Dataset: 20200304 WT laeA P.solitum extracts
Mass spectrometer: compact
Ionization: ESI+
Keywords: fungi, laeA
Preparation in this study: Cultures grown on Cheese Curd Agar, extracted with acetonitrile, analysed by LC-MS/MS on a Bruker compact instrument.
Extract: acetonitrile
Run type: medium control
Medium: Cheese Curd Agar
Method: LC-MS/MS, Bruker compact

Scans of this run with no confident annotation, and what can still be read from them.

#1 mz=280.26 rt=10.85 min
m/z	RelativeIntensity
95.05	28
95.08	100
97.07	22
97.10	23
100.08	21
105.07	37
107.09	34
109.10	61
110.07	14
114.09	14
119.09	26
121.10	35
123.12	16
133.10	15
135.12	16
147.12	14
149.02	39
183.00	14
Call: Best ion formula, uncertain: C18H34NO+. This scan alone may not settle the call.

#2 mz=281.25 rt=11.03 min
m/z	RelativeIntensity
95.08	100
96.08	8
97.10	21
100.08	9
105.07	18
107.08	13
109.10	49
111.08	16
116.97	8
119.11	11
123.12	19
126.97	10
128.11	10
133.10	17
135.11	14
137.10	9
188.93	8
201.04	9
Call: Fragments: 135.11 C10H15+, 123.12 C9H15+, 111.08 C7H11O+, 109.10 C8H13+, 105.07 C8H9+, 95.08 C7H11+. Best ion formula, uncertain: C18H33O2+.

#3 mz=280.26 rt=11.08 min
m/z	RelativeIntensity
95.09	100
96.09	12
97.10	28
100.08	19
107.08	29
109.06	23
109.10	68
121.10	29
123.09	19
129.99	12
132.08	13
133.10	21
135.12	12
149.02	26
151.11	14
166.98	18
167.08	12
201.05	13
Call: Peaks explained: 121.10 C9H13+, 109.10 C8H13+, 107.08 C8H11+, 95.09 C7H11+. Best ion formula, uncertain: C18H34NO+.

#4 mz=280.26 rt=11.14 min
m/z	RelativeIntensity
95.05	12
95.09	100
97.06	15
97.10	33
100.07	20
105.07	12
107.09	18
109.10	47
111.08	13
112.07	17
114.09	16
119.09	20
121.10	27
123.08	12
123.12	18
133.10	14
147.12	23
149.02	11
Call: Fragment formulas: 109.10 C8H13+, 97.10 C7H13+, 95.09 C7H11+. Best ion formula, uncertain: C18H34NO+.

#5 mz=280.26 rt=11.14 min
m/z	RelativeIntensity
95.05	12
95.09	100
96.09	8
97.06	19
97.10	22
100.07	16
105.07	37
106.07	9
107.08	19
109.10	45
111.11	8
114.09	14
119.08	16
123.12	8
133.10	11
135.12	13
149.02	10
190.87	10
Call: Best ion formula, uncertain: C18H34NO+. This scan alone may not settle the call.

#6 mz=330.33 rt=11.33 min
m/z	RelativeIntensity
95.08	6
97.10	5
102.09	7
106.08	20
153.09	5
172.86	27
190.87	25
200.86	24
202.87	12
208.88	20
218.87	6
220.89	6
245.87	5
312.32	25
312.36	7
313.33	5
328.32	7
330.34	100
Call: Best ion formula, uncertain: C20H44NO2+. This scan alone may not settle the call.

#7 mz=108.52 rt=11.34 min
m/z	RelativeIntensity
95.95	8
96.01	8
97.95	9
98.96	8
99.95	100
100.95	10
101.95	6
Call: Reads as inorganic or metal-containing ion.

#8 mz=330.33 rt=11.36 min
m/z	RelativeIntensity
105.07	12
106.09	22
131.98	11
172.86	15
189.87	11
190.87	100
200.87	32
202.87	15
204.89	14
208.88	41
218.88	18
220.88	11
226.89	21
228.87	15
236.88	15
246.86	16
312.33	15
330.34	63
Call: Best ion formula, uncertain: C20H44NO2+. This scan alone may not settle the call.

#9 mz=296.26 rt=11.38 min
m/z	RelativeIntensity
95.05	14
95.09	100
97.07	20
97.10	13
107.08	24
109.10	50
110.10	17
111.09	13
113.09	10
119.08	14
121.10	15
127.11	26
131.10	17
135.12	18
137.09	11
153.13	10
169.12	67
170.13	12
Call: Fragments: 169.12 C10H17O2+, 127.11 C8H15O+, 109.10 C8H13+, 95.09 C7H11+. Best ion formula, uncertain: C18H34NO2+.

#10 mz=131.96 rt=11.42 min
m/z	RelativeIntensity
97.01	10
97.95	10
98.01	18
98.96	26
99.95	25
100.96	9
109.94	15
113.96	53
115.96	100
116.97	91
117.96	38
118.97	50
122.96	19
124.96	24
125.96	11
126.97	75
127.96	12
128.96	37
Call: Reads as inorganic or metal-containing ion.

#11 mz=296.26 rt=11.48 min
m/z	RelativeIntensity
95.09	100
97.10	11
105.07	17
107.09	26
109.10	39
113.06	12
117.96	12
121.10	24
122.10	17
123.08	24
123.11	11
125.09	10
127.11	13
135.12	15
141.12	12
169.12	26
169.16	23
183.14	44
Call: Peaks explained: 109.10 C8H13+, 95.09 C7H11+. Best ion formula, uncertain: C18H34NO2+.

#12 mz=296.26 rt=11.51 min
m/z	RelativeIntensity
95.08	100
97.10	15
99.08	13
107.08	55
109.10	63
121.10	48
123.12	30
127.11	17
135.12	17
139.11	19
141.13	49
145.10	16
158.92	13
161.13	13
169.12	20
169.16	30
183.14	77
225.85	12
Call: Best ion formula, uncertain: C18H34NO2+. This scan alone may not settle the call.

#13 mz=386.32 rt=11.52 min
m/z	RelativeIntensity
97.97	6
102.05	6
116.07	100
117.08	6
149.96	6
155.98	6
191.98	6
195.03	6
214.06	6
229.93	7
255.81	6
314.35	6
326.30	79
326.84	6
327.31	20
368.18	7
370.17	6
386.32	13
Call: Peaks explained: 326.30 C20H40NO2+, 116.07 C5H10NO2+. Best ion formula, uncertain: C22H44NO4+.

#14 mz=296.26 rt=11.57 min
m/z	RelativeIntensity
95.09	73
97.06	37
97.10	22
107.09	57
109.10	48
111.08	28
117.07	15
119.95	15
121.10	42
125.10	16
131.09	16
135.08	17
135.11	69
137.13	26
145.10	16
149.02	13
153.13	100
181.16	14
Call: Best ion formula, uncertain: C18H34NO2+. This scan alone may not settle the call.

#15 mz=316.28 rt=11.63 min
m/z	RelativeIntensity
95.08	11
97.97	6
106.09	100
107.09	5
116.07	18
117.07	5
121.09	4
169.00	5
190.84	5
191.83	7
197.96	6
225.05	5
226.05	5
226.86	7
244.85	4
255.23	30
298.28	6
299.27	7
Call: Best ion formula, uncertain: C18H38NO3+. This scan alone may not settle the call.
Structure candidates for C18H37NO3 [M+H]+, most likely first: N-[2-(2-hydroxyethoxy)ethyl]tetradecanamide, CCCCCCCCCCCCCC(=O)NCCOCCO, p=0.07 | N,N-bis(2-hydroxyethyl)tetradecanamide, CCCCCCCCCCCCCC(=O)N(CCO)CCO, p=0.07 | not listed, p=0.86

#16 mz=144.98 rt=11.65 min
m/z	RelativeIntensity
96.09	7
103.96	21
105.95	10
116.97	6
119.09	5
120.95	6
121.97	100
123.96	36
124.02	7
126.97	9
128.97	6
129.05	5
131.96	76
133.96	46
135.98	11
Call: Reads as inorganic or metal-containing ion. This scan alone may not settle the call.

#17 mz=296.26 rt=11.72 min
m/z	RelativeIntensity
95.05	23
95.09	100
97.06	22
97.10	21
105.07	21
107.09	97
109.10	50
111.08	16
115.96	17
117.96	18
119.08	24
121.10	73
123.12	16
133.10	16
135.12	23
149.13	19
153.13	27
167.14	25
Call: Main product ions: 153.13 C10H17O+, 121.10 C9H13+, 107.09 C8H11+, 97.10 C7H13+, 97.06 C6H9O+, 95.09 C7H11+. Best ion formula, uncertain: C18H34NO2+.

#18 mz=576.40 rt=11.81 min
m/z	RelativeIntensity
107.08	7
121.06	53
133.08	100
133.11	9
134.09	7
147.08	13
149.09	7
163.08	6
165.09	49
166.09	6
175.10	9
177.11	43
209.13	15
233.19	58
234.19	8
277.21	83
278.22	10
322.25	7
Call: Assigned ions: 277.21 C18H29O2+, 133.08 C6H13O3+. Tentatively Anapoe-X-114, CC(C)(C)CC(C)(C)c1ccc(OCCOCCOCCOCCOCCOCCOCCOCCO)cc1 (C30H54O9, [M+NH4]+).
Structure candidates for C30H54O9 [M+NH4]+, most likely first: Anapoe-X-114, CC(C)(C)CC(C)(C)c1ccc(OCCOCCOCCOCCOCCOCCOCCOCCO)cc1, p=0.57 | not listed, p=0.43

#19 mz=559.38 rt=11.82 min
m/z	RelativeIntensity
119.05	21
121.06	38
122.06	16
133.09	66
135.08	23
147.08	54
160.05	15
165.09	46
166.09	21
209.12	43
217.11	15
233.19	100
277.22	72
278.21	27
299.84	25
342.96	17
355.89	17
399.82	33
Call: Best ion formula, uncertain: C30H55O9+. Another ion of the same compound would help confirm this.

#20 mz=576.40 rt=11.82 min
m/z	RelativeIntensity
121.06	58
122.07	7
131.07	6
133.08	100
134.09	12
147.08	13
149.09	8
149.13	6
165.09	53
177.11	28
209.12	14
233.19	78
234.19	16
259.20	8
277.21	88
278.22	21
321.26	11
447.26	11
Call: Tentatively Anapoe-X-114, CC(C)(C)CC(C)(C)c1ccc(OCCOCCOCCOCCOCCOCCOCCOCCO)cc1 (C30H54O9, [M+NH4]+).
Structure candidates for C30H54O9 [M+NH4]+, most likely first: Anapoe-X-114, CC(C)(C)CC(C)(C)c1ccc(OCCOCCOCCOCCOCCOCCOCCOCCO)cc1, p=0.57 | not listed, p=0.43

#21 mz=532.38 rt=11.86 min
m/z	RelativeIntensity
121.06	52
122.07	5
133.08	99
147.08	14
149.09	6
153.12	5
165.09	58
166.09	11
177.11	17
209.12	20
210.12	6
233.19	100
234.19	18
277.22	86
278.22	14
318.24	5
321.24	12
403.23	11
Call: Fragment formulas: 277.22 C18H29O2+, 165.09 C10H13O2+, 121.06 C8H9O+. Ion formula C28H54NO8+; adduct and structure open. Class: Benzene and substituted derivatives.

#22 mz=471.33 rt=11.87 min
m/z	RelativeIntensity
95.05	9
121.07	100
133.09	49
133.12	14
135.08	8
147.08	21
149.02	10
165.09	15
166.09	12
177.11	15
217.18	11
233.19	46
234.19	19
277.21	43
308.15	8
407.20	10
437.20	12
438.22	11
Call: Best ion formula, uncertain: C26H47O7+. Another ion of the same compound would help confirm this.

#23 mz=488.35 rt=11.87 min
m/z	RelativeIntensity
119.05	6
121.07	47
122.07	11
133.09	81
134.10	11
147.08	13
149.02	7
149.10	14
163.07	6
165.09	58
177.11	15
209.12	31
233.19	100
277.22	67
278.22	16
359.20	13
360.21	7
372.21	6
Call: Tentatively CC(C)(C)CC(C)(C)c1ccc(OCCOCCOCCOCCOCCOCCO)cc1 (C26H46O7, [M+NH4]+). Class: Benzene and substituted derivatives.
Structure candidates for C26H46O7 [M+NH4]+, most likely first: CC(C)(C)CC(C)(C)c1ccc(OCCOCCOCCOCCOCCOCCO)cc1, p=0.69 | not listed, p=0.31

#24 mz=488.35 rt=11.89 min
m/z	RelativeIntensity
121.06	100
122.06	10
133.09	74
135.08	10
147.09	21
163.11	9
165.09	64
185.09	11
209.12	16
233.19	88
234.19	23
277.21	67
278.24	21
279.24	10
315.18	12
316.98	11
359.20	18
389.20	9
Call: Ion formula C26H50NO7+; adduct and structure open. Class: Benzene and substituted derivatives. This scan alone may not settle the call.

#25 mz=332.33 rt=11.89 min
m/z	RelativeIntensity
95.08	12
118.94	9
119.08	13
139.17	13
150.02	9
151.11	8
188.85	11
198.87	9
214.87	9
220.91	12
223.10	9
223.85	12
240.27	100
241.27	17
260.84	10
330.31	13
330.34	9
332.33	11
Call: Tentatively Benzyl-dimethyl-tetradecylammonium, CCCCCCCCCCCCCC[N+](C)(C)Cc1ccccc1 or a related isomer (C23H42N, [M]+). This scan alone may not settle the call.
Structure candidates for C23H42N [M]+, most likely first: Benzyl-dimethyl-tetradecylammonium, CCCCCCCCCCCCCC[N+](C)(C)Cc1ccccc1, p=0.52 | not listed, p=0.48
